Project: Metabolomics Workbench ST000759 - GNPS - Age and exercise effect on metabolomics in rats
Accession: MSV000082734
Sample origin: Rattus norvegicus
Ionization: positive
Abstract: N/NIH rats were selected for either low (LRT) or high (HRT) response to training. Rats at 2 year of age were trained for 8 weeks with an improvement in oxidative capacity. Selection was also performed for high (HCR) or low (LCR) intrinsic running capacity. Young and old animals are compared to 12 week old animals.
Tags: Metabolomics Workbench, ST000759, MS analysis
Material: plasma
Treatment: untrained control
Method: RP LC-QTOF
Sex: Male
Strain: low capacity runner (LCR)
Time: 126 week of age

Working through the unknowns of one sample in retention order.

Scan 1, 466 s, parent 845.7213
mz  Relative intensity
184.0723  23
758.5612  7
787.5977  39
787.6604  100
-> Tentative composition C48H97N2O9+. Another ion of the same compound would help confirm this.

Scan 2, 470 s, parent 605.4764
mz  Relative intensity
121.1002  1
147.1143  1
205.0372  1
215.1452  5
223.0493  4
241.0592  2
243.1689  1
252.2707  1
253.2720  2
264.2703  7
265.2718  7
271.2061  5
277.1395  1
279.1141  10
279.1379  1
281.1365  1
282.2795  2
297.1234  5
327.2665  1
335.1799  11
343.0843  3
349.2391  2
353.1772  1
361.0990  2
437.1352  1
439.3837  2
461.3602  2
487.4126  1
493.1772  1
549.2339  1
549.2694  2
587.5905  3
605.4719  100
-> Tentative composition C35H66NaO6+. Another ion of the same compound would help confirm this.

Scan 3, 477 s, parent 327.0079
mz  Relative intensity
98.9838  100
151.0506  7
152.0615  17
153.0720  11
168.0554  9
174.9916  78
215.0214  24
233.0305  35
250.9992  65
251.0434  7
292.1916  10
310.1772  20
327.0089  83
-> Likely formula C9H18Cl3O4P ([M+H]+, ion C9H19Cl3O4P+).
Candidates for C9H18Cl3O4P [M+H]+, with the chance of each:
- Tris(1-chloro-2-propyl)phosphate, CC(CCl)OP(=O)(OC(C)CCl)OC(C)CCl 0.29
- Tris(3-chloropropyl) phosphate, O=P(OCCCCl)(OCCCCl)OCCCCl 0.03
- none of these 0.68

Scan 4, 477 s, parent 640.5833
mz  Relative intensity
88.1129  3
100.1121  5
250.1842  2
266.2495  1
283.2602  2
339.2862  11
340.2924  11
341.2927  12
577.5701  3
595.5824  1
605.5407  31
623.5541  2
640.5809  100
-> Low-mass fragments fit 100.1121 C6H14N+, 88.1129 C5H14N+.

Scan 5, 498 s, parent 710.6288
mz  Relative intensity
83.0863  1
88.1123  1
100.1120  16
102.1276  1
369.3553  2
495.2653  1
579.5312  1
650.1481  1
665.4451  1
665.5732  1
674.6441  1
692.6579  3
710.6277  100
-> Low-mass fragments fit 100.1120 C6H14N+, 88.1123 C5H14N+, 83.0863 C6H11+.

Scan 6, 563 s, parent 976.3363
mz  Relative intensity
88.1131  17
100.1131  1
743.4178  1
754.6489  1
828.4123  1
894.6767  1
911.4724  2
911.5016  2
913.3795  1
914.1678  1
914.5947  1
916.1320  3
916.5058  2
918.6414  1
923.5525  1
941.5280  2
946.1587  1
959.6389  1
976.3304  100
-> Low-mass fragments fit 100.1131 C6H14N+, 88.1131 C5H14N+.

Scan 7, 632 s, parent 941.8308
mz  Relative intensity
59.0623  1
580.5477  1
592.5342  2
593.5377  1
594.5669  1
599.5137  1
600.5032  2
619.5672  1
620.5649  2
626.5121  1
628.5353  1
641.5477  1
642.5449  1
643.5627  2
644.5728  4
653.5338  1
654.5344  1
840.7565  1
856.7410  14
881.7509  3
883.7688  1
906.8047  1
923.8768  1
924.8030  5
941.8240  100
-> Tentative composition C59H109N2O6+. Another ion of the same compound would help confirm this.
Peak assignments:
- 580.5477 C40H70NO+
- 599.5137 C38H67N2O3+
- 600.5032 C38H66NO4+
- 619.5672 C40H75O4+
- 626.5121 C40H68NO4+
- 642.5449 C41H72NO4+
- 856.7410 C54H98NO6+ (loss of C5H11N)
- 881.7509 C56H99NO6+•
- 924.8030 C59H106NO6+ (loss of NH3)
- 941.8240 precursor

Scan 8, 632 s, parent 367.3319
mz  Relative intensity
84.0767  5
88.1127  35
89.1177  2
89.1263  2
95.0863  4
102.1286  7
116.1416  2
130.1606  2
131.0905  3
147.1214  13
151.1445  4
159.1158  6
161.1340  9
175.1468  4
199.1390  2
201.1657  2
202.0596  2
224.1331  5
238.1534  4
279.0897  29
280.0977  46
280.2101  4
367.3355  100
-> Low-mass fragments fit 102.1286 C6H16N+, 95.0863 C7H11+, 88.1127 C5H14N+.
